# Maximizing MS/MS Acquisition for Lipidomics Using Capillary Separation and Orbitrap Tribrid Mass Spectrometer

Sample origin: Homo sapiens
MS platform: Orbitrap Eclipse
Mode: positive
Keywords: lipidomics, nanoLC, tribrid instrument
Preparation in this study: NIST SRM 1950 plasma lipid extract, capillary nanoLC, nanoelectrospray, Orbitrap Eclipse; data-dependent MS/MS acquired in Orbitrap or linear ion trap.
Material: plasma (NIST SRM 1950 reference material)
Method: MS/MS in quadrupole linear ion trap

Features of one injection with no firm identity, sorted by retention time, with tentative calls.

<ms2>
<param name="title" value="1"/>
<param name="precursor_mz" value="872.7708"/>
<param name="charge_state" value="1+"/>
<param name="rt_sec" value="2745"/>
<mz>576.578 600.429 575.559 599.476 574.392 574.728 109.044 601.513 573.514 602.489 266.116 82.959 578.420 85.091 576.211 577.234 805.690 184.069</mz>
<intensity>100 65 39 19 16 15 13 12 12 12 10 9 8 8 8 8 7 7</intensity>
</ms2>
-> Best ion formula, uncertain: C55H102NO6+. Some main peaks are unassigned, so the spectrum may be mixed.

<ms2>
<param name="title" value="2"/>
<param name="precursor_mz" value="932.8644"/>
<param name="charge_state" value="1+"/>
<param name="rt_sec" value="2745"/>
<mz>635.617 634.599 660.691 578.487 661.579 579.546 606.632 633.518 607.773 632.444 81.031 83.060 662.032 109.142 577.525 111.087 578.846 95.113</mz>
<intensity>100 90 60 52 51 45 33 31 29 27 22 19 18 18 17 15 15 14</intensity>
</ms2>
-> Best ion formula, uncertain: C59H114NO6+.

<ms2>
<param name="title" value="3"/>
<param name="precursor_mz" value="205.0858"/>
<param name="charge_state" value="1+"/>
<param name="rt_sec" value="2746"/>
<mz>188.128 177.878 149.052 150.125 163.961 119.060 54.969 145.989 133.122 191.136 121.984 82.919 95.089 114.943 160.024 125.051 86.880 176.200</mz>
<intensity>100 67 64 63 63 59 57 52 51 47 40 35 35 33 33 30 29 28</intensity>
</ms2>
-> No annotation.

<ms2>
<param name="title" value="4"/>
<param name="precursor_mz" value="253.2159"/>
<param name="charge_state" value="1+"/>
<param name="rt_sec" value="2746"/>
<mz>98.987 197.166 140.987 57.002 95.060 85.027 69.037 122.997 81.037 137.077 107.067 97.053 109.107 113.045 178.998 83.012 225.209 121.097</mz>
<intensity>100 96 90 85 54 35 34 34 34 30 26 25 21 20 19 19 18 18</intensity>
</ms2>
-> No confident match or formula.

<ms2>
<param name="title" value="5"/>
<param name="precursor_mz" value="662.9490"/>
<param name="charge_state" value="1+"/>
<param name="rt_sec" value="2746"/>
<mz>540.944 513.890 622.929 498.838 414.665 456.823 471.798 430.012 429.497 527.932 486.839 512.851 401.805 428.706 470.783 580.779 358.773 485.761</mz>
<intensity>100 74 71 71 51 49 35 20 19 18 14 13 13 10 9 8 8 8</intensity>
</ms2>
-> Likely inorganic or metal-containing ion.

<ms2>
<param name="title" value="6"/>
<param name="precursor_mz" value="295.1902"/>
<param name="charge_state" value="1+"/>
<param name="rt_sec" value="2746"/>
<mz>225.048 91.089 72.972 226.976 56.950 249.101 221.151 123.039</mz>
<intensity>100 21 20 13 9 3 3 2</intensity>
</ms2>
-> Likely siloxane background ion. A better scan would help confirm this.

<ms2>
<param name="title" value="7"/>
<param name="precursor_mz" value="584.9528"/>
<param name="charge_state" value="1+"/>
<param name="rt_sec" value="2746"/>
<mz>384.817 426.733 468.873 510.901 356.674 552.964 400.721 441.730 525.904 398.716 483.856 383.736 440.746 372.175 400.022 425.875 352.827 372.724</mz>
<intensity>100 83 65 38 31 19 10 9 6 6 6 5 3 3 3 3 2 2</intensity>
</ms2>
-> Likely inorganic or metal-containing ion.

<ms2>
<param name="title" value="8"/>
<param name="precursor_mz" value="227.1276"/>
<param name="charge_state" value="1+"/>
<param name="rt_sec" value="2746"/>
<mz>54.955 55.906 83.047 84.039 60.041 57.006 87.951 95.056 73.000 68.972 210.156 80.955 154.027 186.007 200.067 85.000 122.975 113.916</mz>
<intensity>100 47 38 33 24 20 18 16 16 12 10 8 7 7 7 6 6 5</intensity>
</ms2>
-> Composition C12H19O4+; not identified further. A better scan would help confirm this. Some main peaks are unassigned, so the spectrum may be mixed.

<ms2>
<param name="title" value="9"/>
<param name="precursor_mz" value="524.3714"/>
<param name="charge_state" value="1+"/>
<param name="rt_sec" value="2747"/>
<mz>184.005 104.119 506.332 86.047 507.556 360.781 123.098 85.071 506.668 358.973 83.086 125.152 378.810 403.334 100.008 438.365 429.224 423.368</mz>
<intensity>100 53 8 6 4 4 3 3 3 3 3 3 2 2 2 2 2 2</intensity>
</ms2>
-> Best ion formula, uncertain: C26H55NO7P+. A better scan would help confirm this. Some main peaks are unassigned, so the spectrum may be mixed.

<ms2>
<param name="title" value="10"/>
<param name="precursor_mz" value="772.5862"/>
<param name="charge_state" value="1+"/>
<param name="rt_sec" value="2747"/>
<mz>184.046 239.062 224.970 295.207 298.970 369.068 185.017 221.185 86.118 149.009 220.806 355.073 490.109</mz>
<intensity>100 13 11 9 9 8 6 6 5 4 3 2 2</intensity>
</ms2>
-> Best ion formula, uncertain: C43H83NO8P+. A better scan would help confirm this.

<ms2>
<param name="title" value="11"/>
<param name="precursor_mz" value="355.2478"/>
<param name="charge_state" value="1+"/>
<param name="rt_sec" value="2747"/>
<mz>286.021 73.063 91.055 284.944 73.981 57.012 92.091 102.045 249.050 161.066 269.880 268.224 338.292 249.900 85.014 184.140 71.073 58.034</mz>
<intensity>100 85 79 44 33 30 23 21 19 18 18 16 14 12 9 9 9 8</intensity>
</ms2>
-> Likely siloxane background ion. A better scan would help confirm this.

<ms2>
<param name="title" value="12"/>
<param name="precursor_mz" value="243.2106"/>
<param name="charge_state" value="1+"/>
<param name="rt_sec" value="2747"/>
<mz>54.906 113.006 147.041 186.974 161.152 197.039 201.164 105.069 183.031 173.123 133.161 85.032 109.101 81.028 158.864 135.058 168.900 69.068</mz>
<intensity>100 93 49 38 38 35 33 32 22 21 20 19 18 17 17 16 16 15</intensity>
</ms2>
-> Losses from the precursor: C3H6 to 201.164.

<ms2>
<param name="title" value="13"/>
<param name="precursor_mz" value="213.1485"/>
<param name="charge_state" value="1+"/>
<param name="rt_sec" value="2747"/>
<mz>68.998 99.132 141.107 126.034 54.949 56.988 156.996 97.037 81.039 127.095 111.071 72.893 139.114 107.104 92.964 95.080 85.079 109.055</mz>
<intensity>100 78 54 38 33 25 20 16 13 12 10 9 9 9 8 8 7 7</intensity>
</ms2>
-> Best ion formula, uncertain: C12H21O3+. A better scan would help confirm this. Some main peaks are unassigned, so the spectrum may be mixed.

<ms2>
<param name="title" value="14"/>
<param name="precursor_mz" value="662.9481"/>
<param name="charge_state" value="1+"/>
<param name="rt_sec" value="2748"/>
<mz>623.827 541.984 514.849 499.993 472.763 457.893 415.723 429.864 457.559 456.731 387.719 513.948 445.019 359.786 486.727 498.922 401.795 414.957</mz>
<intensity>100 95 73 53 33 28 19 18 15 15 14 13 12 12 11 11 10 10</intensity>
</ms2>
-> Likely inorganic or metal-containing ion.

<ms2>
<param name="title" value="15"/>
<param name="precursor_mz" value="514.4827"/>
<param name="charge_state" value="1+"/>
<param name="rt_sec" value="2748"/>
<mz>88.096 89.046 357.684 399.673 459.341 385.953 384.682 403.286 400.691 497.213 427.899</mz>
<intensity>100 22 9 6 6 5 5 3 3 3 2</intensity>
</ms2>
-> Best ion formula, uncertain: C31H64NO4+. Some main peaks are unassigned, so the spectrum may be mixed.

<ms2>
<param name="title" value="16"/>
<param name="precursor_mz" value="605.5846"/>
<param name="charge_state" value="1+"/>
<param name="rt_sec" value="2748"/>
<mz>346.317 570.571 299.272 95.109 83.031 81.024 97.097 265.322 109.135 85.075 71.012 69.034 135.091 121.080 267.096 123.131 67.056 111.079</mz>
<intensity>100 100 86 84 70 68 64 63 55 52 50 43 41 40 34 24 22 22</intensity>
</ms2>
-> Not annotated.

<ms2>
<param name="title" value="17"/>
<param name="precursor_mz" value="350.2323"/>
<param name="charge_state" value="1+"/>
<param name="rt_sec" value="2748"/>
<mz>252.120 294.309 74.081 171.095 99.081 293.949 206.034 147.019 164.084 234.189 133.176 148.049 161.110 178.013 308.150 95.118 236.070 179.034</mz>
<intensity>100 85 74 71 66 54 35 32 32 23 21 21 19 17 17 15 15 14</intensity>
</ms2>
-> Best ion formula, uncertain: C20H32NO4+. Some main peaks are unassigned, so the spectrum may be mixed.

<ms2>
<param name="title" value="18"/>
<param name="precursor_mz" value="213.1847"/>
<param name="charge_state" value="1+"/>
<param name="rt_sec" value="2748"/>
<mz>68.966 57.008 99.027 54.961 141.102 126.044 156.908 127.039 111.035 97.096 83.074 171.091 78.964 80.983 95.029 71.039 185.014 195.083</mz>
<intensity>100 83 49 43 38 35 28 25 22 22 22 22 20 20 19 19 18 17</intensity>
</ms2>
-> Not annotated.

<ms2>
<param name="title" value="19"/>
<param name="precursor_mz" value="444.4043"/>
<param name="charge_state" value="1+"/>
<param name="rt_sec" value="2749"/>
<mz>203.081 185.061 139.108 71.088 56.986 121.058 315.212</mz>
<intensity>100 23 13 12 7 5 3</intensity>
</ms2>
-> Composition C26H54NO4+; not identified further. A better scan would help confirm this. Some main peaks are unassigned, so the spectrum may be mixed.

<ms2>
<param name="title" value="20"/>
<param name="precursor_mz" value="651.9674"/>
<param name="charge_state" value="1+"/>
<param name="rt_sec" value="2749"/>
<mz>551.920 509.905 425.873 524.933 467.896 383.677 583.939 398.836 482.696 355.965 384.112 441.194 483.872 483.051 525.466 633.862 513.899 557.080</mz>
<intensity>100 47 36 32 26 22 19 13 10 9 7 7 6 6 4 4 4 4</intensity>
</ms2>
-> Likely inorganic or metal-containing ion.

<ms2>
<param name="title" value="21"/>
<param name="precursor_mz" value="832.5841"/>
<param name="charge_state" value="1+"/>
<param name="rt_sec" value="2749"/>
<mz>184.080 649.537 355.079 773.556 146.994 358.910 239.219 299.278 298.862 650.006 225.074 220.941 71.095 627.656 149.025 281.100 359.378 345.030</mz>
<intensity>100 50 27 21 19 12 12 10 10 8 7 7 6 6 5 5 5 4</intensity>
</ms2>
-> Best ion formula, uncertain: C48H83NO8P+.

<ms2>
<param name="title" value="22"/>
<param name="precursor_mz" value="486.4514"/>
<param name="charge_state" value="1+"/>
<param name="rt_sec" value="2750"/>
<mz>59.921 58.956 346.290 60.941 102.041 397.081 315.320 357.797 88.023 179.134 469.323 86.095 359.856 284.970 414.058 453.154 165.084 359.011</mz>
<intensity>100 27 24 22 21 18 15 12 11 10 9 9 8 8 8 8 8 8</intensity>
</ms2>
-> Best ion formula, uncertain: C29H60NO4+. Some main peaks are unassigned, so the spectrum may be mixed.

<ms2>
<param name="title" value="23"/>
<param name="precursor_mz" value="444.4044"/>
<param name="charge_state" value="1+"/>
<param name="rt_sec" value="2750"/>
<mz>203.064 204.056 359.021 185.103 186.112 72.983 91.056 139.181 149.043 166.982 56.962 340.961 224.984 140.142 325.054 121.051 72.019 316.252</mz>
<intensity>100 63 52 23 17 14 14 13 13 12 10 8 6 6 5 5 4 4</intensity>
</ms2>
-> Composition C26H54NO4+; not identified further. A better scan would help confirm this. Some main peaks are unassigned, so the spectrum may be mixed.

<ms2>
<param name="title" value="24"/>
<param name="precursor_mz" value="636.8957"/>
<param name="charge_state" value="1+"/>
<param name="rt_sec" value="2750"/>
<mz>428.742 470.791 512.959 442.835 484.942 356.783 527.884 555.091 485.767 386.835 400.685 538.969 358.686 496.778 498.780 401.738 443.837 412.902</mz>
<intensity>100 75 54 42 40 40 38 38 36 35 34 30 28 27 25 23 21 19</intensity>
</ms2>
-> Likely inorganic or metal-containing ion.

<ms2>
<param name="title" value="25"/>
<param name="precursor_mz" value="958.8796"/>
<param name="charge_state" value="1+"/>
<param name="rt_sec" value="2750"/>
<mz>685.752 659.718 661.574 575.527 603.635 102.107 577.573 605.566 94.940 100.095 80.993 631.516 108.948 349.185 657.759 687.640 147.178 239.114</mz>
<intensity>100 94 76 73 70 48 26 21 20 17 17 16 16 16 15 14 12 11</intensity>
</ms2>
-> Best ion formula, uncertain: C61H116NO6+.
